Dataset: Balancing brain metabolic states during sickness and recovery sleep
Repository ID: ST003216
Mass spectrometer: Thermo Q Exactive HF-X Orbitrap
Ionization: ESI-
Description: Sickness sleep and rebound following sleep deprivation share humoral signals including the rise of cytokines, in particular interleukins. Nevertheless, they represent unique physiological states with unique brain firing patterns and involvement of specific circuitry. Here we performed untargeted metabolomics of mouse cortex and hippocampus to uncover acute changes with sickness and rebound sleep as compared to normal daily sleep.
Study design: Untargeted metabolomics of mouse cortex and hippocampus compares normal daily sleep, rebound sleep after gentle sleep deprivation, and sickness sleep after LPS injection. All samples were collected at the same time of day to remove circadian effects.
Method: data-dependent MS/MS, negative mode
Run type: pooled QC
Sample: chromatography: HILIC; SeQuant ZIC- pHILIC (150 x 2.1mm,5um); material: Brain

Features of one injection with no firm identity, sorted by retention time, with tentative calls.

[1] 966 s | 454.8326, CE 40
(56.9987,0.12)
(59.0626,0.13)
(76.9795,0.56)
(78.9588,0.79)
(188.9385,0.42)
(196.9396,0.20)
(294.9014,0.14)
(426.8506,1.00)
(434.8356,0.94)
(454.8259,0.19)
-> Likely inorganic or metal-containing ion.

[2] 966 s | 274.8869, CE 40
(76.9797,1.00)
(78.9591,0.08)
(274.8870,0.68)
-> Likely inorganic or metal-containing ion.

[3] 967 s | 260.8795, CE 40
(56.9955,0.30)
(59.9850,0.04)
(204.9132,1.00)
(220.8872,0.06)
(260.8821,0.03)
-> Likely inorganic or metal-containing ion.

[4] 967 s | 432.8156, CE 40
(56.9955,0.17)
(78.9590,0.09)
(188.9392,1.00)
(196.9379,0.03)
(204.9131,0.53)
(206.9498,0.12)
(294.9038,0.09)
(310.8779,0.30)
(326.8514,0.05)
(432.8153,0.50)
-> Likely inorganic or metal-containing ion.

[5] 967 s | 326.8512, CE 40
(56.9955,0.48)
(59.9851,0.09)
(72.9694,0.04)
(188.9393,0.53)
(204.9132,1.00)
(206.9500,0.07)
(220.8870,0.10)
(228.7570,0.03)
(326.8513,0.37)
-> Likely inorganic or metal-containing ion.

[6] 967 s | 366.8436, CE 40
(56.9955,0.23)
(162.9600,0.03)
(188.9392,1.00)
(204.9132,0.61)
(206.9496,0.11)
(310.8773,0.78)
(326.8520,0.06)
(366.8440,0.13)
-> Likely inorganic or metal-containing ion.

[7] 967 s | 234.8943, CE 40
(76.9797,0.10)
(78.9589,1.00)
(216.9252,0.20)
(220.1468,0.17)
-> Likely inorganic or metal-containing ion.

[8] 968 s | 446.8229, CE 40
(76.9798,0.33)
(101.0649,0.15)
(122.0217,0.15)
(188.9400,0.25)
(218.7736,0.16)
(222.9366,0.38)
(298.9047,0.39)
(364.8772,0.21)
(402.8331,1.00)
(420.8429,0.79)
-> Likely inorganic or metal-containing ion.
